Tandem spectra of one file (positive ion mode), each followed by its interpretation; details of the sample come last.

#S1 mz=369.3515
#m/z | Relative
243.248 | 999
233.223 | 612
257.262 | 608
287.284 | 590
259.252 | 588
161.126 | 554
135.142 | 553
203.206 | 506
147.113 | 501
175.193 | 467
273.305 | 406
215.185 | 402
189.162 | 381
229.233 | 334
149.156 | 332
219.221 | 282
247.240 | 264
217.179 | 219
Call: Ion formula probably C27H45+. This scan alone may not settle the call. Some main peaks are unassigned, so the spectrum may be mixed. Elutes at 1702 s.

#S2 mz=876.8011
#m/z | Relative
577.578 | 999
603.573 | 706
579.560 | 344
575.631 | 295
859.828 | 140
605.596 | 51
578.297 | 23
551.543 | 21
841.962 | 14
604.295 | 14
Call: Ion formula probably C55H106NO6+. Elutes at 1704 s.
Peaks:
- 603.573 C40H75O3+

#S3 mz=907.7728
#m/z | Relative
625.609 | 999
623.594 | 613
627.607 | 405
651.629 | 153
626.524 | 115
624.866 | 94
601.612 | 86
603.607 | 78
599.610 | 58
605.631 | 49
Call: Composition C57H104NaO6+; not identified further. This scan alone may not settle the call. Elutes at 1707 s.

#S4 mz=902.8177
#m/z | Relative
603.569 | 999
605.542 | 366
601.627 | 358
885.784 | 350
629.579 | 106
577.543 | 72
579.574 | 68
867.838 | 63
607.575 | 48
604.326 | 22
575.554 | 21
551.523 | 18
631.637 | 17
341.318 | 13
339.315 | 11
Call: Ion formula probably C57H108NO6+. Elutes at 1710 s.
Peaks:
- 605.542 C38H71NO4+•
- 603.569 C40H75O3+
- 601.627 C42H81O+
- 579.574 C38H75O3+

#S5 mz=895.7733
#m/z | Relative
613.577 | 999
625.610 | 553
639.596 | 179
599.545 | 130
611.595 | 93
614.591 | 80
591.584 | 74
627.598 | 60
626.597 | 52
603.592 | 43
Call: C56H104NaO6+; most likely C56H104O6 as [M+Na]+. No structure assigned. This scan alone may not settle the call. Elutes at 1710 s.
Peaks:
- 639.596 C40H79O5+
- 613.577 C38H77O5+
- 611.595 C39H79O4+

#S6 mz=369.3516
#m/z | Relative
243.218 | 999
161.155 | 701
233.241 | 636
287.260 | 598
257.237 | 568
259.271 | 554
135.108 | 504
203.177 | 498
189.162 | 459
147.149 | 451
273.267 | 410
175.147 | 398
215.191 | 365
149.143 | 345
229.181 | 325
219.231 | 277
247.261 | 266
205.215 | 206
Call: Composition C27H45+; not identified further. This scan alone may not settle the call. Some main peaks are unassigned, so the spectrum may be mixed. Elutes at 1712 s.

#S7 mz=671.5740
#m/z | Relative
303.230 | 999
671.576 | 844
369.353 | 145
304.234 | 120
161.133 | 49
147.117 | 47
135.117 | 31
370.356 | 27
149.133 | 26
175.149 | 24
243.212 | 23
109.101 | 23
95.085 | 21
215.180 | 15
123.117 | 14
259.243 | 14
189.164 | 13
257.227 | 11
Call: A weak lead: CE 18:2, C45H76O2, [M+Na]+. Elutes at 1712 s.
Peaks:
- 671.576 C45H76NaO2+ (precursor)
- 369.353 C27H45+
- 303.230 C18H32NaO2+
- 161.133 C12H17+
- 147.117 C11H15+

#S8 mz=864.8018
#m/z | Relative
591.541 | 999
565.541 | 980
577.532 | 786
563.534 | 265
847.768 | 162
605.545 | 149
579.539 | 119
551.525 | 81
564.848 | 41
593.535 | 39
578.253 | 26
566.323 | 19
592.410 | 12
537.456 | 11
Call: Composition C54H106NO6+; not identified further. Elutes at 1712 s.

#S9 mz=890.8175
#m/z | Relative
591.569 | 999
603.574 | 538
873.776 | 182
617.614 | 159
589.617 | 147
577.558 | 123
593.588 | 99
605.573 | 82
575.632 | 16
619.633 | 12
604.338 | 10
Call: Ion formula probably C56H108NO6+. Elutes at 1714 s.
Peaks:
- 603.574 C40H75O3+
- 593.588 C39H77O3+
- 591.569 C39H75O3+
- 577.558 C38H73O3+

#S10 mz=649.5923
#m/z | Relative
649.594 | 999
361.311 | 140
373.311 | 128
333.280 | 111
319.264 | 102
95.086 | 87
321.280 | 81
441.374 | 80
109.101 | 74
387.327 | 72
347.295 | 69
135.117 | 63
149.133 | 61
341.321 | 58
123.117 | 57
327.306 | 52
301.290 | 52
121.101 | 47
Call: A weak lead: CE 18:2, C45H76O2, [M+H]+. Elutes at 1719 s.
Peaks:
- 649.594 C45H77O2+ (precursor)
- 441.374 C30H49O2+
- 387.327 C26H43O2+
- 373.311 C25H41O2+
- 361.311 C24H41O2+
- 347.295 C23H39O2+
- 341.321 C25H41+
- 333.280 C22H37O2+
- 327.306 C24H39+
- 321.280 C21H37O2+
- 319.264 C21H35O2+
- 301.290 C22H37+
- 149.133 C11H17+
- 135.117 C10H15+
- 123.117 C9H15+
- 121.101 C9H13+
- 109.101 C8H13+
- 95.086 C7H11+

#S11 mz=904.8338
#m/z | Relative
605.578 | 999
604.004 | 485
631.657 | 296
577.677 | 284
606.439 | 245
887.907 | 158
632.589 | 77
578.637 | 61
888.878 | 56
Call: Ion formula probably C57H110NO6+. Elutes at 1723 s.

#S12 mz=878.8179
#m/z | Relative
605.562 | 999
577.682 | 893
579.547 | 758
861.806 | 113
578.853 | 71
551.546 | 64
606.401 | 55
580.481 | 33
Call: Ion formula probably C55H108NO6+. Elutes at 1724 s.

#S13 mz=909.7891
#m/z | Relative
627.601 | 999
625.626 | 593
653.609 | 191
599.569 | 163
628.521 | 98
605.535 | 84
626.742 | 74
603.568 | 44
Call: Composition C57H106NaO6+; not identified further. This scan alone may not settle the call. Elutes at 1725 s.

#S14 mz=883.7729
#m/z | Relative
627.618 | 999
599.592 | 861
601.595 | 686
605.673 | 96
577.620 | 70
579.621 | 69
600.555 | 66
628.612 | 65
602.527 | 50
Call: Composition C55H104NaO6+; not identified further. This scan alone may not settle the call. Elutes at 1727 s.

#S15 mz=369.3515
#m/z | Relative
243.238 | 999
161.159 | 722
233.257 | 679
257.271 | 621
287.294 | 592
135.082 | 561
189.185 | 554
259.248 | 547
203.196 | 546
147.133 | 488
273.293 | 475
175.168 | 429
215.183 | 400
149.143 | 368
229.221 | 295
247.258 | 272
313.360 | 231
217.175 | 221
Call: Ion formula probably C27H45+. This scan alone may not settle the call. Some main peaks are unassigned, so the spectrum may be mixed. Elutes at 1729 s.

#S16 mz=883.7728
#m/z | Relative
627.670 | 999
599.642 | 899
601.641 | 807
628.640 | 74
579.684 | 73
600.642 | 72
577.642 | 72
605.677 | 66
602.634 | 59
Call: Composition C55H104NaO6+; not identified further. This scan alone may not settle the call. Elutes at 1736 s.

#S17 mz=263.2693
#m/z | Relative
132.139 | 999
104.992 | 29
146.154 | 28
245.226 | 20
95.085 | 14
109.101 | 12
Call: Ion formula probably C14H35N2O2+. Elutes at 1738 s.
Peaks:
- 132.139 C7H18NO+ (C7H17NO lost)

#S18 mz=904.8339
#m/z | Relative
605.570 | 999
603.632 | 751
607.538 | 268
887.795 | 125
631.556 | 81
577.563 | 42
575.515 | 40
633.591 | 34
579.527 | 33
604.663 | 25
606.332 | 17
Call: Ion formula probably C57H110NO6+. Elutes at 1740 s.

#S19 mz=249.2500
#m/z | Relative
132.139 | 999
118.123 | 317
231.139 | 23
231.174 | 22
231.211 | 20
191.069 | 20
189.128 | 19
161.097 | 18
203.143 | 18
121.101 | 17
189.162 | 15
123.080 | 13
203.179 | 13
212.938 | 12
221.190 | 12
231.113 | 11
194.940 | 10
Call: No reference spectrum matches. No formula scored well. Elutes at 1742 s.

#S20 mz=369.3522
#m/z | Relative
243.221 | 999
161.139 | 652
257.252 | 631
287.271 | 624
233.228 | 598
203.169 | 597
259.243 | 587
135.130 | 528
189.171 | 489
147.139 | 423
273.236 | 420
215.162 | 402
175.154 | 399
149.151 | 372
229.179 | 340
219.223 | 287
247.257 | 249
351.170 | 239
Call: Ion formula probably C27H45+. This scan alone may not settle the call. Some main peaks are unassigned, so the spectrum may be mixed. Elutes at 1749 s.

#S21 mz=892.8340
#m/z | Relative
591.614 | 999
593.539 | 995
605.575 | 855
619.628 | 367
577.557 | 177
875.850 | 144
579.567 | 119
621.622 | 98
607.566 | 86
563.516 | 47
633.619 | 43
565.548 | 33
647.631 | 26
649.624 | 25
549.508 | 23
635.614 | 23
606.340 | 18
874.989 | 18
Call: Composition C56H110NO6+; not identified further. Class: Glycerolipids. This scan alone may not settle the call. Elutes at 1752 s.
Peaks:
- 633.619 C42H81O3+
- 621.622 C41H81O3+
- 607.566 C39H75O4+
- 577.557 C38H73O3+

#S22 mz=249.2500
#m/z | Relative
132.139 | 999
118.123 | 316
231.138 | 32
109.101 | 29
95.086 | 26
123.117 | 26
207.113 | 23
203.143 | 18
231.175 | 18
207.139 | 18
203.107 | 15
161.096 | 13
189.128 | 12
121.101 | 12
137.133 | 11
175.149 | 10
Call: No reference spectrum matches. No formula scored well. Elutes at 1754 s.

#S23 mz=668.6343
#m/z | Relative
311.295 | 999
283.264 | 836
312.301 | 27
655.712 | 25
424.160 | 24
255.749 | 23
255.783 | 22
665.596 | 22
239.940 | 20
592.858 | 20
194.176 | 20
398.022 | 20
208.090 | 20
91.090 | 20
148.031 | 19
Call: Ion formula probably C45H82NO2+. Elutes at 1756 s.
Peaks:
- 311.295 C20H39O2+
- 283.264 C18H35O2+
Structure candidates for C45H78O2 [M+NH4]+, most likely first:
- CCCCCC=CCC=CCCCCCCCC(=O)OC1CCC2(C)C(CCC3C2CCC2(C)C(C(C)CCCC(C)C)CCC32)C1, p=28%
- CCCCCCC=CCCCCCCCC(=O)OC1CCC2(C)C(=CCC3C2CCC2(C)C(C(C)CCC(CC)C(C)C)CCC32)C1, p=11%
- CCCCCCCCCCCCCCCCC(=O)OC1CCC2(C)C(=CCC3C2CCC2(C)C(C(C)C=CC(C)C(C)C)CCC32)C1, p=6%
- something else, p=55%

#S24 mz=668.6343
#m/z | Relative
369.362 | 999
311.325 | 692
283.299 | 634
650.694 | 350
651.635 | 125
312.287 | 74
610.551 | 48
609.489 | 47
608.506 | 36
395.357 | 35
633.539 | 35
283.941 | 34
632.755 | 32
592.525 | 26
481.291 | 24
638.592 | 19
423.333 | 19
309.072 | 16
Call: Ion formula probably C45H82NO2+. Elutes at 1756 s.
Peaks:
- 651.635 C45H81NO+•
- 283.299 C19H39O+

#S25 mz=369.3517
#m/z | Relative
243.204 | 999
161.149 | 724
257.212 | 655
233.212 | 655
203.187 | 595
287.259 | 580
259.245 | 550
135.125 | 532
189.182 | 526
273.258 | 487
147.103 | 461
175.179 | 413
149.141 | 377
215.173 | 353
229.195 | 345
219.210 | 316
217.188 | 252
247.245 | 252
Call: Ion formula probably C27H45+. This scan alone may not settle the call. Some main peaks are unassigned, so the spectrum may be mixed. Elutes at 1758 s.

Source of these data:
Mass spectrometer: LTQ Velos ETD
Method: LC-MS/MS lipidomics, positive mode
Run type: pooled QC
Dataset: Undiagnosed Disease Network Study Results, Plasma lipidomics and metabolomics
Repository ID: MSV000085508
